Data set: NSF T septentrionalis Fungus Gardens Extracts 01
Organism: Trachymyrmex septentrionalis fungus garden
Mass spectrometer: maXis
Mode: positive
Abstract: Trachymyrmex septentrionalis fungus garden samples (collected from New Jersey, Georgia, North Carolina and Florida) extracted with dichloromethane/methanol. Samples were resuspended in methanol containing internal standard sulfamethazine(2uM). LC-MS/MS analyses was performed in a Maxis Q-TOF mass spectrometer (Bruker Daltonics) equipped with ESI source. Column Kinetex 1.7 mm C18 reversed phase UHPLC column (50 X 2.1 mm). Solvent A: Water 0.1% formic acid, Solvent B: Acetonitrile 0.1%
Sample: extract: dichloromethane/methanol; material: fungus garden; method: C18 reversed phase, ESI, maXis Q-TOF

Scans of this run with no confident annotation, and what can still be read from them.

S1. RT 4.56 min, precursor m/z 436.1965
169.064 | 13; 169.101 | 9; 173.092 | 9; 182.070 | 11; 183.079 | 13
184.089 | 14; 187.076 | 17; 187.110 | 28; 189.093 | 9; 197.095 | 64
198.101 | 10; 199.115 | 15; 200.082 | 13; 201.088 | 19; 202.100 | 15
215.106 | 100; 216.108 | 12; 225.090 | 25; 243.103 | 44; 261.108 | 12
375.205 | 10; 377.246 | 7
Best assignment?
Best ion formula, uncertain: C22H30NO8+. This scan alone may not settle the call.

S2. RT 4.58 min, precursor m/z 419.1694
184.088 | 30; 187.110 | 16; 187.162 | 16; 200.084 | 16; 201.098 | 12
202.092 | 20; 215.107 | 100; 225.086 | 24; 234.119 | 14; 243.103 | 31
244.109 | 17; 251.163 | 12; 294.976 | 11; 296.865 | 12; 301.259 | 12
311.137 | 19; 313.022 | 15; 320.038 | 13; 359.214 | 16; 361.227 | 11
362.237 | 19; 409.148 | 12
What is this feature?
Composition C22H27O8+; not identified further. Much of the strong signal is not assigned to this ion.

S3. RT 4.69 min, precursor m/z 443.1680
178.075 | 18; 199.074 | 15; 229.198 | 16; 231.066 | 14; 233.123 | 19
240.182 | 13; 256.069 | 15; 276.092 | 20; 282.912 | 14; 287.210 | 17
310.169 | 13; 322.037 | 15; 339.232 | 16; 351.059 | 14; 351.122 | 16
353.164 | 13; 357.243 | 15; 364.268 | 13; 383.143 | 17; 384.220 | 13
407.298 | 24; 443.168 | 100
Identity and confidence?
Best ion formula, uncertain: C22H28NaO8+. Much of the strong signal is not assigned to this ion.

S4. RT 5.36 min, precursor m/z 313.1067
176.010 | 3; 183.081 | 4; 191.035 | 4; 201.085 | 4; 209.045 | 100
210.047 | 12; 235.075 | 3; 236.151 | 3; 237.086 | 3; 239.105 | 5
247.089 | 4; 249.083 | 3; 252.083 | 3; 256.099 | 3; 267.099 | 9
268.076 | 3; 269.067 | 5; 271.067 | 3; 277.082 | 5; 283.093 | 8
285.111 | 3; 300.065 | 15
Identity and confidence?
Ion C18H17O5+, likely [M+H]+ of C18H16O5; structure open.

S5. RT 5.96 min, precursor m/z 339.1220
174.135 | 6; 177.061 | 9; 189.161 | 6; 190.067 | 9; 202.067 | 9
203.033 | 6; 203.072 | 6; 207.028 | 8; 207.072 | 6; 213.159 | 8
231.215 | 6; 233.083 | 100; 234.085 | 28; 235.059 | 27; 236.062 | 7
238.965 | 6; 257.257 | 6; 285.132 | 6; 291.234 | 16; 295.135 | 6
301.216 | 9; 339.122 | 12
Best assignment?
Best ion formula, uncertain: C20H19O5+.

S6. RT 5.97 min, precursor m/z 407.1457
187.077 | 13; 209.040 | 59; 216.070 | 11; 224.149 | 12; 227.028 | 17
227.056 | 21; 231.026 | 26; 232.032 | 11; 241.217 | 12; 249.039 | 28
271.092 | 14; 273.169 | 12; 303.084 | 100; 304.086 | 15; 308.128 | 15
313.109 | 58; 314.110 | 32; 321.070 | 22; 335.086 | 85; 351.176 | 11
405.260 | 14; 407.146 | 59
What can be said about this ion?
Best ion formula, uncertain: C22H24NaO6+.

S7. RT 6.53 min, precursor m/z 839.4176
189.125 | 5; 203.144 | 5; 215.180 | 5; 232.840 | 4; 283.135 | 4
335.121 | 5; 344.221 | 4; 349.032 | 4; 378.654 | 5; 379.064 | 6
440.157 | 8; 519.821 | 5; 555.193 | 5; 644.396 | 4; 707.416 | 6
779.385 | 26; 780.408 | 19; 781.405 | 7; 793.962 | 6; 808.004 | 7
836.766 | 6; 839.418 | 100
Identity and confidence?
Best ion formula, uncertain: C44H64NaO14+.

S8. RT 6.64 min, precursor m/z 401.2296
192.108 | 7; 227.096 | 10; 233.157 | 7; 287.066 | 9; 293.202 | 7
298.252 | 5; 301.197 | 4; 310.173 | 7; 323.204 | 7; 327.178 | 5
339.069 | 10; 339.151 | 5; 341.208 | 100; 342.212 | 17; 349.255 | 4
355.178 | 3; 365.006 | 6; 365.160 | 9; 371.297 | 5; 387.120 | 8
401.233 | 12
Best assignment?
Best ion formula, uncertain: C22H34NaO5+. Confidence 0.89.
Assigned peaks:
341.208 = C20H30NaO3+ (C2H4O2 lost)
401.233 = C22H34NaO5+ (precursor)
Structure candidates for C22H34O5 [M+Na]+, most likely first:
vitexilactone, CC(=O)OC1CC(C)C(O)(CCC2=CC(=O)OC2)C2(C)CCCC(C)(C)C12: 18%
CC(=O)OC1CC(C)C(O)(CCC2C=COC2=O)C2(C)CCCC(C)(C)C12: 3%
not listed: 79%

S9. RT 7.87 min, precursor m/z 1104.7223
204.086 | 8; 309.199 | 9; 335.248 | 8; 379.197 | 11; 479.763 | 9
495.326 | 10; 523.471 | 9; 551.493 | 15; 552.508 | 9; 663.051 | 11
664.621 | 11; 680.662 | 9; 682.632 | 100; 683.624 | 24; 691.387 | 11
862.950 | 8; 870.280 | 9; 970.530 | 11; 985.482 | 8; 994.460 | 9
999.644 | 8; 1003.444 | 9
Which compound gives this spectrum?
Ion C54H107NO19P+, likely [M+H]+ of C54H106NO19P; structure open. This scan alone may not settle the call. Confidence 0.70.
Assigned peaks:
204.086 = C8H14NO5+
379.197 = C17H31O9+
495.326 = C35H43O2+
664.621 = C42H82NO4+
682.632 = C42H84NO5+
Structure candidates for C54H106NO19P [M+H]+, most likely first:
MIPC-D (C24), CCCCCCCCCCCCCCCCCCCCCC(O)C(O)C(=O)NC(COP(=O)(O)OC1C(O)C(O)C(O)C(O)C1OC1OC(CO)C(O)C(O)C1O)C(O)C(O)CCCCCCCCCCCCCC: 24%
not listed: 76%

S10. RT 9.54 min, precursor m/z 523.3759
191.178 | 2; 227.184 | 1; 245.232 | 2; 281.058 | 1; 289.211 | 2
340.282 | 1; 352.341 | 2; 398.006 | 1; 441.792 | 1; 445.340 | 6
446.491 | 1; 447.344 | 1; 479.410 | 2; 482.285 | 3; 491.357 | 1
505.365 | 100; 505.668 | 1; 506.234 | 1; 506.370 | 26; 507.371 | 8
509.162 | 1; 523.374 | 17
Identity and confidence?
Losses from the precursor: H2O to 505.365. Tentative formulas, best first: C29H51N2O6+ (score 0.30, explains 50%).

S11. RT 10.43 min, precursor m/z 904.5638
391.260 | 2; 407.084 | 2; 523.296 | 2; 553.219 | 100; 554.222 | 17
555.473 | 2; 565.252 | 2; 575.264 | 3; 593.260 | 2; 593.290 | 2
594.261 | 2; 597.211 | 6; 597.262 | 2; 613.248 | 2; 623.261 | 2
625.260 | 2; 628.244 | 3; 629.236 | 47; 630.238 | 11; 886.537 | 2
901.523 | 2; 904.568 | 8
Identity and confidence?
Best ion formula, uncertain: C55H75N4O7+. What was isolated is the M+1 isotope of that ion. Confidence 0.71.

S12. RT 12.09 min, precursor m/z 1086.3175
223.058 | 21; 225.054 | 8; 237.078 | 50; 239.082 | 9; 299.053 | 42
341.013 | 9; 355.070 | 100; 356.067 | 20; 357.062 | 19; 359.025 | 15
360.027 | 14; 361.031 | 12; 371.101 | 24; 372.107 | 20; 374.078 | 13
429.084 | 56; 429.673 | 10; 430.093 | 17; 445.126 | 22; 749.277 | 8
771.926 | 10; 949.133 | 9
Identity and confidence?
Reads as siloxane background ion. This scan alone may not settle the call. Confidence 0.93.
